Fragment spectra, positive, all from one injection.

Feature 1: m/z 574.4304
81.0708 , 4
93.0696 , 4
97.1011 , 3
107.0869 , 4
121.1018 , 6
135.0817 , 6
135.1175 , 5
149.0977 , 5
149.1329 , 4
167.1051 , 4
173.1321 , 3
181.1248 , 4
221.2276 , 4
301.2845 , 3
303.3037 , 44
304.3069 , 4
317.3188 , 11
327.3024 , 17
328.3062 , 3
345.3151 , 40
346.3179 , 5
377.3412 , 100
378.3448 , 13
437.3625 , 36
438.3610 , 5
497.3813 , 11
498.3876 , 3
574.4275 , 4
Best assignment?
Formula: undetermined. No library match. RT = 938 s

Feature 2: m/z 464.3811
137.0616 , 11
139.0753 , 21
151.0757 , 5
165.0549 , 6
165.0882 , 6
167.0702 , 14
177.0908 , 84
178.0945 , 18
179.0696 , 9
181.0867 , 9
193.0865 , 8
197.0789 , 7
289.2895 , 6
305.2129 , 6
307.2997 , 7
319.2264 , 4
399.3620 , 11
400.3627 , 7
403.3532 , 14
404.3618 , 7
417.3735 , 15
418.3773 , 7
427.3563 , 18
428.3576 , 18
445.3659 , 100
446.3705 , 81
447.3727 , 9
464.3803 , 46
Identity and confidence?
C29H51O4+; most likely C29H50O4 as [M+H]+. No structure assigned. The selected precursor is its M+1 isotope peak. Estimated probability 0.78. RT = 939 s

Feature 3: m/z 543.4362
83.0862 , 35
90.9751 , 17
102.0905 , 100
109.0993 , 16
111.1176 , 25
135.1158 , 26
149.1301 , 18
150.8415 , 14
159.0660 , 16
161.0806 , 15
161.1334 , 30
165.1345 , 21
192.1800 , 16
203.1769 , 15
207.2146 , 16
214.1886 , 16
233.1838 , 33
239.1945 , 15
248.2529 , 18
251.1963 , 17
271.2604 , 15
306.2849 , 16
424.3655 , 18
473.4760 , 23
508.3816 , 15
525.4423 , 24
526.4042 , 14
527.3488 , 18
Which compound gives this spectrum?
Fragments with one fitting formula: 111.1176 C8H15+, 83.0862 C6H11+. Formula: undetermined. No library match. RT = 941 s

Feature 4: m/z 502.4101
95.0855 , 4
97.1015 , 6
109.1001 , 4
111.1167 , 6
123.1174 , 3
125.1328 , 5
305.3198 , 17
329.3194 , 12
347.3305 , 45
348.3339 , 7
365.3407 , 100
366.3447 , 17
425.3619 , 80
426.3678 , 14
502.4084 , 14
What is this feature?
Fragments with one fitting formula: 111.1167 C8H15+, 97.1015 C7H13+. Formula: undetermined. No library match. RT = 942 s

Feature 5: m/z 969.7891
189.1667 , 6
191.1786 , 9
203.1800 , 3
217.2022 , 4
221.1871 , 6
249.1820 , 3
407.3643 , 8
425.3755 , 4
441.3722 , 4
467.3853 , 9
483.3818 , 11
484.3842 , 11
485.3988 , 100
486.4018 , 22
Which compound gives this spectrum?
Tentative composition C64H105O6+. Estimated probability 0.57. RT = 947 s.
Peaks:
- 221.1871 C15H25O+
- 407.3643 C30H47+
- 425.3755 C30H49O+
- 467.3853 C32H51O2+
- 483.3818 C32H51O3+
- 485.3988 C32H53O3+

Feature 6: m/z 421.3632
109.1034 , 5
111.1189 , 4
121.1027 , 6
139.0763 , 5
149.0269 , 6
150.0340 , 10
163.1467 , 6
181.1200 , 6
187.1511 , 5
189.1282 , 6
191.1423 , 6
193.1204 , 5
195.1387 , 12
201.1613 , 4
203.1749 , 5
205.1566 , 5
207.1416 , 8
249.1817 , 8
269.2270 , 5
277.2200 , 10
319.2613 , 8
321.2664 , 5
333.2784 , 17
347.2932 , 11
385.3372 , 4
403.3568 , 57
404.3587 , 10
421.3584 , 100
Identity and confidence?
Candidate ion formulas, none certain: C27H49O3+, score 0.14. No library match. RT = 949 s

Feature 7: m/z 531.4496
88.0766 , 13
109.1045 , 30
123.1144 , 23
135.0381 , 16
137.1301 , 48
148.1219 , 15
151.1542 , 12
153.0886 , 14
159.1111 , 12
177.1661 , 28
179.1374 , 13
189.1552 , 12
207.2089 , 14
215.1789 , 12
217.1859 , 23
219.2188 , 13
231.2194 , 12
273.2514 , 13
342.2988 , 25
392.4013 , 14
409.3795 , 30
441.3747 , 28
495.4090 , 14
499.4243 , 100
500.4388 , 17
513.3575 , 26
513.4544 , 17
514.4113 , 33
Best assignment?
Precursor loses CH4O to 499.4243. Fragments with one fitting formula: 88.0766 C4H10NO+. Formula: undetermined. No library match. RT = 955 s

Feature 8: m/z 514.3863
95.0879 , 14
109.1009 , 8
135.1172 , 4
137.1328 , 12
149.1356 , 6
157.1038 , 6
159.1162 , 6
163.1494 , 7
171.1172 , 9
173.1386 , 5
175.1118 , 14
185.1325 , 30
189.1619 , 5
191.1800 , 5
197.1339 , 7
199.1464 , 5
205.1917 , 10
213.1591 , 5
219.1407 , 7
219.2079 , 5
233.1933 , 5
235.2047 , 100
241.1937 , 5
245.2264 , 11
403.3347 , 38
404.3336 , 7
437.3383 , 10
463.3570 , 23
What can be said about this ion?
Fragments with one fitting formula: 137.1328 C10H17+. Candidate ion formulas, none certain: C27H52N3O6+, score 0.14. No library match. RT = 956 s

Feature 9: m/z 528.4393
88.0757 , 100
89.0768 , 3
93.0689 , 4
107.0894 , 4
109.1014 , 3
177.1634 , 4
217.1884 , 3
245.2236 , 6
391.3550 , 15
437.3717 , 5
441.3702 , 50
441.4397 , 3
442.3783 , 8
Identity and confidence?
Candidate ion formulas, none certain: C34H58NO3+, score 0.70. If right, neutral C34H57NO3, [M+H]+. If C34H58NO3+: assigned ions: 441.3702 C30H49O2+, 437.3717 C31H49O+, 391.3550 C26H47O2+, 245.2236 C18H29+, 88.0757 C4H10NO+. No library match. RT = 958 s

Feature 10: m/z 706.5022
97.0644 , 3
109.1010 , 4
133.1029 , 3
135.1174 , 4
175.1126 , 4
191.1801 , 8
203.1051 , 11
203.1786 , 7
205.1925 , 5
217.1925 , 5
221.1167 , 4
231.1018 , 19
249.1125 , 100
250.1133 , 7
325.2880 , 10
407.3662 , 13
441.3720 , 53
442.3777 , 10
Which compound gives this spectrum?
Tentative composition C44H68NO6+. Estimated probability 0.55. RT = 968 s.
Peaks:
- 109.1010 C8H13+
- 203.1051 C13H15O2+
- 205.1925 C15H25+
- 217.1925 C16H25+
- 221.1167 C13H17O3+
- 231.1018 C14H15O3+
- 249.1125 C14H17O4+
- 325.2880 C24H37+
- 407.3662 C30H47+
- 441.3720 C30H49O2+

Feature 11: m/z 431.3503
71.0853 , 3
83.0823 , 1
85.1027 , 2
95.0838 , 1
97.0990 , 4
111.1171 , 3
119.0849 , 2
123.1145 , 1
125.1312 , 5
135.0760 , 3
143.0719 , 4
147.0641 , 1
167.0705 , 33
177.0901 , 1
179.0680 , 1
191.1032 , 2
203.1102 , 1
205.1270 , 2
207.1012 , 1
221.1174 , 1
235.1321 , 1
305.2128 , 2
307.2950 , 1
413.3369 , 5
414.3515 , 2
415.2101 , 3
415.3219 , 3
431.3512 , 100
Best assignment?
Tentative composition C28H47O3+. Estimated probability 0.79. RT = 971 s.
Peaks:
- 71.0853 C5H11+
- 85.1027 C6H13+
- 111.1171 C8H15+
- 119.0849 C9H11+
- 125.1312 C9H17+
- 143.0719 C7H11O3+
- 167.0705 C9H11O3+
- 179.0680 C10H11O3+
- 305.2128 C19H29O3+
- 413.3369 C28H45O2+
- 415.3219 C27H43O3+
- 431.3512 precursor

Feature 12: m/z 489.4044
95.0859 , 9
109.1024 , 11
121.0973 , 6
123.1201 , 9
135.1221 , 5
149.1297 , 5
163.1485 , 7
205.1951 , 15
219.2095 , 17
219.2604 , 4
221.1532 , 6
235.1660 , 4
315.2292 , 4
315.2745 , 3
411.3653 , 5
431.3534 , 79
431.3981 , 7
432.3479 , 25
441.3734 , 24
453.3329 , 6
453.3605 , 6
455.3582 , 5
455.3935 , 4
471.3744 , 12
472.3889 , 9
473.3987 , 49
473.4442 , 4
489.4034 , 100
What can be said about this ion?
Fragments with one fitting formula: 109.1024 C8H13+, 95.0859 C7H11+. Formula: undetermined. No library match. RT = 975 s

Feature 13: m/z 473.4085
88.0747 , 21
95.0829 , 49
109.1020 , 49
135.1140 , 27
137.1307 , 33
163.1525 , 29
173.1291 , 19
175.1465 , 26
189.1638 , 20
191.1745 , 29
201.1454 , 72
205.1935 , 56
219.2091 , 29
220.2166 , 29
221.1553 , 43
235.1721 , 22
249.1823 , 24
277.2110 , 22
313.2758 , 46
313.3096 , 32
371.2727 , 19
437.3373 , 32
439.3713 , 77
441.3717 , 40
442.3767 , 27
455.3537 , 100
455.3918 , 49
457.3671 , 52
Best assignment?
Fragments with one fitting formula: 109.1020 C8H13+, 88.0747 C4H10NO+. Formula: undetermined. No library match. RT = 976 s

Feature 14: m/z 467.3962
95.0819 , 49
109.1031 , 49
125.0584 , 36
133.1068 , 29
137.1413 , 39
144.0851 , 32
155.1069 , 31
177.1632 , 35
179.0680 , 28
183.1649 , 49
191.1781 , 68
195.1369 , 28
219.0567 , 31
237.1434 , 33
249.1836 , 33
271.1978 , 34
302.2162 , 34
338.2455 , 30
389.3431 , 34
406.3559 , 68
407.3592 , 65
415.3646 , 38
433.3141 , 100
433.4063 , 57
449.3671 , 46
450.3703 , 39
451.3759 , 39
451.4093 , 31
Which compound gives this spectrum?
Precursor loses NH3 to 450.3703, H2S to 433.4063. Formula: undetermined. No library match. RT = 978 s

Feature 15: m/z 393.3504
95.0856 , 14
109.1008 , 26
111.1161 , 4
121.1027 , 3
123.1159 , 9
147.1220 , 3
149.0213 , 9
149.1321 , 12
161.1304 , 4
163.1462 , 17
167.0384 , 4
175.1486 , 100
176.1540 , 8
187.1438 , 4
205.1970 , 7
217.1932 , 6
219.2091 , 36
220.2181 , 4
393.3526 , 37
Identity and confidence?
Candidate ion formulas, none certain: C29H45+, score 0.71. If C29H45+: fragments: 219.2091 C16H27+, 217.1932 C16H25+, 205.1970 C15H25+, 175.1486 C13H19+, 109.1008 C8H13+, 95.0856 C7H11+. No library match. RT = 983 s

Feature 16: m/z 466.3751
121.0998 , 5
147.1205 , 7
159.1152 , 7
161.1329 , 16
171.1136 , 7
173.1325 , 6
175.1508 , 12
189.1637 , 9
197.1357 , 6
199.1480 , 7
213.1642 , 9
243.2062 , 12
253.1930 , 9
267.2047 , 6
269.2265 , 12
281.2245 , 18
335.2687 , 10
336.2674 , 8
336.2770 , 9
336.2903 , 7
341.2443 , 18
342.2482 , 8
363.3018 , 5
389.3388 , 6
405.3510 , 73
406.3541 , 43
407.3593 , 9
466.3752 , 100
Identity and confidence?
Precursor loses C2H4O2 to 406.3541. Formula: undetermined. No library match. RT = 983 s

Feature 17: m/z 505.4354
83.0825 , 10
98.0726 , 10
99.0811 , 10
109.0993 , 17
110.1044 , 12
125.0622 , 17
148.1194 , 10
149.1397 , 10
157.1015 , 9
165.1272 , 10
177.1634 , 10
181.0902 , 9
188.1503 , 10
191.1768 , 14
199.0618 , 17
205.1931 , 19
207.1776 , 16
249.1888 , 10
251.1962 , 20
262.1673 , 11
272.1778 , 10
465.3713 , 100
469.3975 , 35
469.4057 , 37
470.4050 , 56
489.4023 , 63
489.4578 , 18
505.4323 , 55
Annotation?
Tentative composition C31H57N2O3+. This ion alone may not settle the call. RT = 990 s

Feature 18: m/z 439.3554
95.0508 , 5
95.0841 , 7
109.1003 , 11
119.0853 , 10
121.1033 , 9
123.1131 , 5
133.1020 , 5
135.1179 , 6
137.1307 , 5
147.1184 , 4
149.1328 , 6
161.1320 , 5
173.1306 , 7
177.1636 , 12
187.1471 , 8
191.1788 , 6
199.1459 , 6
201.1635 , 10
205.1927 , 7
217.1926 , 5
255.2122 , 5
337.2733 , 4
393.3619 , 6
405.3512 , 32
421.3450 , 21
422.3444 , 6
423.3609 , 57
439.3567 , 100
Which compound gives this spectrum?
Composition C30H47O2+; not identified further. Class: Prenol lipids. Estimated probability 1.00. RT = 1002 s.
Peaks:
- 95.0508 C6H7O+
- 95.0841 C7H11+
- 109.1003 C8H13+
- 119.0853 C9H11+
- 133.1020 C10H13+
- 137.1307 C10H17+
- 147.1184 C11H15+
- 173.1306 C13H17+
- 187.1471 C14H19+
- 199.1459 C15H19+
- 201.1635 C15H21+
- 205.1927 C15H25+
- 217.1926 C16H25+
- 255.2122 C19H27+
- 421.3450 C30H45O+
- 439.3567 precursor

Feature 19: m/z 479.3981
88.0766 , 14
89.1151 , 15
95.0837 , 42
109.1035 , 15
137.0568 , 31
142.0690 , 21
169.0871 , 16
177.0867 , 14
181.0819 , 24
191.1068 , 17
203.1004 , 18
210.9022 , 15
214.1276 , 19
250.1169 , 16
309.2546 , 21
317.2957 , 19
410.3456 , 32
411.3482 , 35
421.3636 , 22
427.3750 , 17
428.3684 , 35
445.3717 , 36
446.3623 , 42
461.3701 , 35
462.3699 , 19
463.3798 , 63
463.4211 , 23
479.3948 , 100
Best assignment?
Tentative composition C30H53O4+. The selected precursor is its M+2 isotope peak. RT = 1007 s

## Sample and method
Sample origin: Euphorbia fiherenensis
Acquired on: Maxis II q-TOF
Preparation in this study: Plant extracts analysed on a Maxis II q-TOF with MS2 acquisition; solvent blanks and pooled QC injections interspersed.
Project: Various plant parts
Tags: Euphorbia, LC-MS
